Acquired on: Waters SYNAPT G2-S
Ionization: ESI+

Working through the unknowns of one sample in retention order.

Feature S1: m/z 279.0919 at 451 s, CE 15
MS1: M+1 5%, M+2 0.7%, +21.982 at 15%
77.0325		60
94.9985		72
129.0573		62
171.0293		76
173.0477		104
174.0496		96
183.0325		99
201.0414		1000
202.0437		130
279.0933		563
The ion is C18H16OP+. This scan alone may not settle the call. Much of the strong signal is not assigned to this ion.

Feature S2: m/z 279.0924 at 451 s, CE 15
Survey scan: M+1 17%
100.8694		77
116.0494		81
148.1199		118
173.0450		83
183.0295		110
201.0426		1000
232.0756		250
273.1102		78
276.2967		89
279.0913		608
The ion is C18H16OP+. Much of the strong signal is not assigned to this ion.

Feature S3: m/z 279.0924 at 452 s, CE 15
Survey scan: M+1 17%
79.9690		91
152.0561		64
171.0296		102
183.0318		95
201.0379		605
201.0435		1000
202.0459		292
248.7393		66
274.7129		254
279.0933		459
The ion is C18H16OP+. This scan alone may not settle the call.

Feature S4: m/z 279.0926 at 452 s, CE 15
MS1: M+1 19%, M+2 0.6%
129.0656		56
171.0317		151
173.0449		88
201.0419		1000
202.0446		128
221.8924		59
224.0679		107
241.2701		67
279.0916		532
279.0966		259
Tentative composition C18H16OP+. Much of the strong signal is not assigned to this ion.

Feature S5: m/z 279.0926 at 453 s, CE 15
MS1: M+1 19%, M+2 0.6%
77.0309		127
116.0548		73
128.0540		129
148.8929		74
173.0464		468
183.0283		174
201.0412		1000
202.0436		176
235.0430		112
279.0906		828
[M+H]+ of C18H15OP, probably Triphenylphosphine oxide, O=P(c1ccccc1)(c1ccccc1)c1ccccc1. Much of the strong signal is not assigned to this ion.

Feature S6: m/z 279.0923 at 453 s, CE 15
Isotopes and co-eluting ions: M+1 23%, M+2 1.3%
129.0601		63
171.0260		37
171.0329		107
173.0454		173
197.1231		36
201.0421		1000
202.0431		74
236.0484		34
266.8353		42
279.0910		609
The ion is C18H16OP+. This scan alone may not settle the call. Much of the strong signal is not assigned to this ion.

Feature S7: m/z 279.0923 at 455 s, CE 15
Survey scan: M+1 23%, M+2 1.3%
128.0559		101
129.0634		88
130.0695		80
172.0371		85
173.0468		102
183.0264		57
196.2394		84
201.0434		1000 (C12H10OP+)
202.0444		233
279.0936		514 (C18H16OP+ precursor)
Tentatively Triphenylphosphine oxide, O=P(c1ccccc1)(c1ccccc1)c1ccccc1 (C18H15OP, [M+H]+). Class: Benzene and substituted derivatives. This scan alone may not settle the call. Confidence 0.58.
Candidates for C18H15OP [M+H]+, with the chance of each: Triphenylphosphine oxide, O=P(c1ccccc1)(c1ccccc1)c1ccccc1, p=0.58; other, p=0.42

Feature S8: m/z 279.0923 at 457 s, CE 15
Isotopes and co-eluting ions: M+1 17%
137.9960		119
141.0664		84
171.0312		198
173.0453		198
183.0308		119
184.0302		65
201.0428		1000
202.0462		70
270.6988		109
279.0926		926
Tentatively Triphenylphosphine oxide, O=P(c1ccccc1)(c1ccccc1)c1ccccc1 (C18H15OP, [M+H]+). Much of the strong signal is not assigned to this ion.

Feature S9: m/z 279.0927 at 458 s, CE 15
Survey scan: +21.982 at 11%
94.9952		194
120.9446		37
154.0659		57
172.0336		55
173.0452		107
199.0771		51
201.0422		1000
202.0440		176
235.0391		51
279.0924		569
The ion is C18H16OP+. This scan alone may not settle the call. Much of the strong signal is not assigned to this ion.

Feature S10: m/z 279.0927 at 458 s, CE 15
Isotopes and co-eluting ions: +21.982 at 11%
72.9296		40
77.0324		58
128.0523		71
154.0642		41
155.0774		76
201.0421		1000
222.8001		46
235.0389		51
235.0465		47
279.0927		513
The ion is C18H16OP+. Much of the strong signal is not assigned to this ion.

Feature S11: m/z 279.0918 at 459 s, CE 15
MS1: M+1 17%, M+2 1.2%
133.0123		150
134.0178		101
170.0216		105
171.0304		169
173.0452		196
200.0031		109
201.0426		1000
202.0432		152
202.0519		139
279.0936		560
The ion is C18H16OP+. Much of the strong signal is not assigned to this ion.

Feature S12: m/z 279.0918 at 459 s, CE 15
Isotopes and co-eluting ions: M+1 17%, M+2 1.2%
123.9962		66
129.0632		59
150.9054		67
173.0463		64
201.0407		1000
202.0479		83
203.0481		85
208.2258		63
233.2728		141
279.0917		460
Tentatively Triphenylphosphine oxide, O=P(c1ccccc1)(c1ccccc1)c1ccccc1 (C18H15OP, [M+H]+). Much of the strong signal is not assigned to this ion.

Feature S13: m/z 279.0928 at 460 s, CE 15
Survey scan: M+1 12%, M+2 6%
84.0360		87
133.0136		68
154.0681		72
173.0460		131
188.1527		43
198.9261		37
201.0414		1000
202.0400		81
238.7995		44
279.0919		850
The ion is C18H16OP+. Much of the strong signal is not assigned to this ion.

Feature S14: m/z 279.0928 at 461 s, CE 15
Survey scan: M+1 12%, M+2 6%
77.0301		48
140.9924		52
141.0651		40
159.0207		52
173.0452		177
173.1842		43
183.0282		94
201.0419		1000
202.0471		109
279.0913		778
[M+H]+ of C18H15OP, probably Triphenylphosphine oxide, O=P(c1ccccc1)(c1ccccc1)c1ccccc1. Much of the strong signal is not assigned to this ion.

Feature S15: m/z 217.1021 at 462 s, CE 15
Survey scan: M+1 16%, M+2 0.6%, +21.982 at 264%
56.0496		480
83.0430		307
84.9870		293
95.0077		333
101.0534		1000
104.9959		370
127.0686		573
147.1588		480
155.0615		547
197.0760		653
No confident formula. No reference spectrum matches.
